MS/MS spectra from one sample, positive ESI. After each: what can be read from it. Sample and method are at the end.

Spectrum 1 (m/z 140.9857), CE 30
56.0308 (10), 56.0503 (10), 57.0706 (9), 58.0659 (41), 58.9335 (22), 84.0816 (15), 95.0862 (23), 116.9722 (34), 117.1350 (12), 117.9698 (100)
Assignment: No confident match or formula. Retention time: 5 s.

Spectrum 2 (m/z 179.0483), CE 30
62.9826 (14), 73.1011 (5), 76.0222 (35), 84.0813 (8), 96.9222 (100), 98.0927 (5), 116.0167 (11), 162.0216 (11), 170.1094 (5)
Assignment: Peaks explained: 162.0216 C5H8NO3S+, 116.0167 C4H6NOS+, 76.0222 C2H6NS+. Ion formula probably C5H11N2O3S+. Much of the strong signal is not assigned to this ion. The spectrum may be mixed. Retention time: 14 s.

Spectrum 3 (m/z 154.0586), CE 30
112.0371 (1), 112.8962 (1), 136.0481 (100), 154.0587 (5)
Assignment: Losses from the precursor: H2O to 136.0481. Ion C4H9N3NaO2+, likely [M+Na]+ of C4H9N3O2; structure open. Class: Carboxylic acids and derivatives. Retention time: 16 s.
Chance of each structure for C4H9N3O2 [M+Na]+: 0.36 Creatine, CN(CC(=O)O)C(=N)N; 0.06 3-Guanidinopropionic acid, NC(N)=NCCC(=O)O; 0.04 3-(hydrazinylmethylideneamino)propanoic acid, NN=CNCCC(=O)O; 0.54 not listed

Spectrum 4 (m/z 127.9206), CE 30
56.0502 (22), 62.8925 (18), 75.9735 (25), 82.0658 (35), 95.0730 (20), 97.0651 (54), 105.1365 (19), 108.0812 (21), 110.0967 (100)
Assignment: Unknown. Retention time: 17 s.

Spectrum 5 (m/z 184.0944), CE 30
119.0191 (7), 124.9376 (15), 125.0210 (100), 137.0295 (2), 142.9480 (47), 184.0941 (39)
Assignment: Losses from the precursor: C3H9N to 125.0210. Ion C7H15NNaO3+, likely [M+Na]+ of C7H15NO3; structure open. This ion alone may not settle the call. Retention time: 17 s.

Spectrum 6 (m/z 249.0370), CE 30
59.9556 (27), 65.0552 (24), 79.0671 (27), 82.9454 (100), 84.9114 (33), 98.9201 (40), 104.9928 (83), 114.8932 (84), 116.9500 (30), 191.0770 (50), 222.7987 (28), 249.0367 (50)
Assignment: Likely inorganic or metal-containing ion. Retention time: 18 s.

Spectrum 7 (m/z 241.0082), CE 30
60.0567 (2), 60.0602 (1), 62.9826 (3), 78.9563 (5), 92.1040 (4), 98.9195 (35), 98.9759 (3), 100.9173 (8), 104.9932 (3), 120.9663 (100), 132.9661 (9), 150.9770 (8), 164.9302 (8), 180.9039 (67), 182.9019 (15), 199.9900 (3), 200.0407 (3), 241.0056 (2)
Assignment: Likely inorganic or metal-containing ion. The spectrum may be mixed. Retention time: 18 s.

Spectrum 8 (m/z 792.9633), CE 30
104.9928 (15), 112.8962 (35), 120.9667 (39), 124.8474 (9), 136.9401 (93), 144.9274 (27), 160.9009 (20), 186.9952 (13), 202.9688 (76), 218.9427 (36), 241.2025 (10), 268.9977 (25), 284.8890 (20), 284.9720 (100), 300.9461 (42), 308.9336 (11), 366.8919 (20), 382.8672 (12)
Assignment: Likely salt cluster ion: C16H27O20PNa8K+. Retention time: 19 s.

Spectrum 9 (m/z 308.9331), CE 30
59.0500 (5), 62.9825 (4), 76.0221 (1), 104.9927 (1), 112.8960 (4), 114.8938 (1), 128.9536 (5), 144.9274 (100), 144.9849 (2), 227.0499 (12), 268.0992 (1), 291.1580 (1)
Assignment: Likely inorganic or metal-containing ion. Retention time: 19 s.

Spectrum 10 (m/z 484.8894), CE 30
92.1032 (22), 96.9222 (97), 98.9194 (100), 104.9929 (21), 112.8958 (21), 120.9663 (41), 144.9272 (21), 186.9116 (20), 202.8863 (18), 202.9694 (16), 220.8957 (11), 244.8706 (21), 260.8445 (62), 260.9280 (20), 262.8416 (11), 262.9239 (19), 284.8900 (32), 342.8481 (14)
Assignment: Likely inorganic or metal-containing ion. Retention time: 19 s.

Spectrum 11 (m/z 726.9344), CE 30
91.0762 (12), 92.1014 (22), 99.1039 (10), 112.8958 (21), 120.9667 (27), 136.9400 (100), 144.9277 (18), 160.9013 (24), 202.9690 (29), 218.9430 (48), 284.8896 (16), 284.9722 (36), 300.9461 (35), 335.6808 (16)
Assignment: Likely salt cluster ion: C14H24O18PNa6K2+. Retention time: 20 s.

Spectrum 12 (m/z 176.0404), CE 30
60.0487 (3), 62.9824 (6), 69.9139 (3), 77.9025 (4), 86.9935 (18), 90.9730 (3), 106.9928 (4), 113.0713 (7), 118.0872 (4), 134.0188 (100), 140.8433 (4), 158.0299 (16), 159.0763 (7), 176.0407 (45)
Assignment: Losses from the precursor: H2O to 158.0299. Retention time: 20 s.

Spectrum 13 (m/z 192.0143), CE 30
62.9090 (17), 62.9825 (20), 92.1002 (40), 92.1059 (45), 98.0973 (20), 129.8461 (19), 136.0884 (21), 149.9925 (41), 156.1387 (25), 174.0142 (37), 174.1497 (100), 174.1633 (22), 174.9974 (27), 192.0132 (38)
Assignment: No confident match or formula. The spectrum may be mixed. Retention time: 20 s.

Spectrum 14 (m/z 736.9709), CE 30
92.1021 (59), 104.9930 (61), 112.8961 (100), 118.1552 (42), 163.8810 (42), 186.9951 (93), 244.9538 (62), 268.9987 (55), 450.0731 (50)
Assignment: Likely salt cluster ion: C16H24O16ClNa10+. A better scan would help confirm this. Retention time: 20 s.

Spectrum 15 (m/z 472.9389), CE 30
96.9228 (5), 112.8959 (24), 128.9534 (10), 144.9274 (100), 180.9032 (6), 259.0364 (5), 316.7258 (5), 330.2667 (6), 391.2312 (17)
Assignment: Likely inorganic or metal-containing ion. Retention time: 21 s.

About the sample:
Organism or sample type: Homo sapiens
Acquired on: Thermo Q Exactive Orbitrap
Material: cultured CD34+-derived reticulocytes
Extract: MeOH:MeCN:H2O (5:3:2)
Method: lipidomics, positive mode
Title: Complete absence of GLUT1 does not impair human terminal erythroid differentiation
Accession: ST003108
